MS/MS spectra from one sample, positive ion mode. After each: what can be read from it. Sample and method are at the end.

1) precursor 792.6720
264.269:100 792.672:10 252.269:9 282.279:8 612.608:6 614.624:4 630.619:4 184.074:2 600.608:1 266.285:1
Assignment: Ion formula C48H90NO7+; adduct and structure open. Retention 11.9 min. Energy setting: 25.

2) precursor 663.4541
495.267:100[C30H40O4P+ loss of C12H24] 551.329:67[C34H48O4P+ loss of C8H16] 607.391:35 439.205:31[C26H32O4P+] 663.448:6 495.194:4 551.245:4 506.073:3 455.852:3 486.961:3
Assignment: [M+H]+ of C42H63O4P, probably Tris(2,4-di-tert-butylphenyl)phosphate, CC(C)(C)c1ccc(OP(=O)(Oc2ccc(C(C)(C)C)cc2C(C)(C)C)Oc2ccc(C(C)(C)C)cc2C(C)(C)C)c(C(C)(C)C)c1. Estimated probability 0.79. Retention 11.9 min. Energy setting: 25.
Candidates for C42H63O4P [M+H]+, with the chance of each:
- Tris(2,4-di-tert-butylphenyl)phosphate, CC(C)(C)c1ccc(OP(=O)(Oc2ccc(C(C)(C)C)cc2C(C)(C)C)Oc2ccc(C(C)(C)C)cc2C(C)(C)C)c(C(C)(C)C)c1 (79%)
- tris(3,5-ditert-butylphenyl) phosphate, CC(C)(C)c1cc(OP(=O)(Oc2cc(C(C)(C)C)cc(C(C)(C)C)c2)Oc2cc(C(C)(C)C)cc(C(C)(C)C)c2)cc(C(C)(C)C)c1 (4%)
- other (17%)

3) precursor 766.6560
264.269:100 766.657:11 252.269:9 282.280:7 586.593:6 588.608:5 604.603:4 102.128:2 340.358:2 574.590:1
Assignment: Ion formula C46H88NO7+; adduct and structure open. Retention 12.0 min. Energy setting: 25.

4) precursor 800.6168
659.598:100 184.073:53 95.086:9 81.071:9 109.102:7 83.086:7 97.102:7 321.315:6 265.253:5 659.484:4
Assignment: Ion formula C45H87NO8P+; adduct and structure open. Retention 12.0 min. Energy setting: 25.

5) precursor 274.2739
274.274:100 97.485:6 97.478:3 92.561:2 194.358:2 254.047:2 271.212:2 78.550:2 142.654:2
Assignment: Ion formula probably C16H36NO2+. A better scan would help confirm this. Retention 12.0 min. Energy setting: 25.

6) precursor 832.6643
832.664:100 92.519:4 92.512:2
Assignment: Ion formula C48H91NNaO8+; adduct and structure open. Another ion of the same compound would help confirm this. Retention 12.0 min. Energy setting: 25.

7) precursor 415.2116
119.086:100[C9H11+] 97.481:4 400.536:3 108.341:2 161.250:2 75.158:2 205.677:2 78.494:2 272.782:2 119.340:2
Assignment: Ion formula probably C24H31O6+. Estimated probability 0.68. Retention 12.0 min. Energy setting: 25.
Candidates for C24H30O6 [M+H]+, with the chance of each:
- Dimethyldibenzylidene sorbitol, Cc1ccc(C2OC3COC(c4ccc(C)c(C)c4)OC3C(C(O)CO)O2)cc1C (27%)
- CCc1ccc(C2OC3COC(c4ccc(CC)cc4)OC3C(C(O)CO)O2)cc1 (5%)
- other (68%)

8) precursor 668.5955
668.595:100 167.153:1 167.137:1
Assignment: Ion formula C42H79NNaO3+; adduct and structure open. Another ion of the same compound would help confirm this. Retention 12.0 min. Energy setting: 25.

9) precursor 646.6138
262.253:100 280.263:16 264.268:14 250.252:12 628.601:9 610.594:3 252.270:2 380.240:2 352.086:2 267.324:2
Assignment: Ion formula C42H80NO3+; adduct and structure open. A better scan would help confirm this. Retention 12.0 min. Energy setting: 25.

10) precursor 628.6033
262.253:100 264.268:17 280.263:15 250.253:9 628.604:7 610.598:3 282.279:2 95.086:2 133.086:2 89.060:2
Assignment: Ion formula C42H78NO2+; adduct and structure open. Retention 12.0 min. Energy setting: 25.

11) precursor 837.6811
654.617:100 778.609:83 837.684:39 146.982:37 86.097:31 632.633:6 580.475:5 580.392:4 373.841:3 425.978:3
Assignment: Ion formula C47H95N2NaO6P+; adduct and structure open. Retention 12.1 min. Energy setting: 25.

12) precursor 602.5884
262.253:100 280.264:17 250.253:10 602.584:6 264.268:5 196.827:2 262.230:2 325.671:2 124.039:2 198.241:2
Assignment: Ion formula C40H76NO2+; adduct and structure open. A better scan would help confirm this. Retention 12.1 min. Energy setting: 25.

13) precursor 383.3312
383.331:100[C27H43O+ (precursor)] 81.071:4[C6H9+] 290.836:4 108.952:4 119.086:4[C9H11+]
Assignment: Ion formula probably C27H43O+. Estimated probability 0.81. Retention 12.1 min. Energy setting: 25.
Candidates, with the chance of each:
- C=C1CCC2CC12C#CC1(O)CCCC2(C)C(C(C)CCCC(C)C)CCC12 as [M+H]+ (27%)
- CC(C)CCCC(C)C1CCC2C3C=CC4(OO)CC(O)CCC4(C)C3CCC12C as [M+H-2H2O]+ (11%)
- CC(C)CCCC(C)C1CCC2C3C(C=O)=C4C=CCCC4(C)C3CCC12C as [M+H]+ (8%)
- CC(C)CCCC(C)C1CCC2C3CC(=O)C4=CC=CCC4(C)C3CCC12C as [M+H]+ (6%)
- CCCCCc1ccc2c(c1)CCC(C1CCC3CC(OCC)CCC3C1)C2 as [M+H]+ (3%)
- other (45%)

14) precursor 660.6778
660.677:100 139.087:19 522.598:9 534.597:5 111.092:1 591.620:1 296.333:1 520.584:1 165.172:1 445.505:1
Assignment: Fragments with one fitting formula: 139.087 C7H11N2O+, 111.092 C6H11N2+. Ranked ion formulas (unconfirmed): C43H86N3O+ 0.17. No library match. Retention 12.1 min. Energy setting: 25.

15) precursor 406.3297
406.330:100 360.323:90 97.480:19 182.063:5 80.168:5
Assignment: Ion formula probably C23H45NNaO3+. A better scan would help confirm this. Retention 12.2 min. Energy setting: 25.

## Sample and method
Source: Homo sapiens
Instrument: Thermo Q Exactive Orbitrap
This injection: blank injection
Sample metadata: medium: DMEM with 10% fetal bovine serum; extract: methanol-chloroform lipid extraction; material: renal cancer cells; method: positive ion mode; genotype: control shRNA (shNC); strain: RCC4
Title: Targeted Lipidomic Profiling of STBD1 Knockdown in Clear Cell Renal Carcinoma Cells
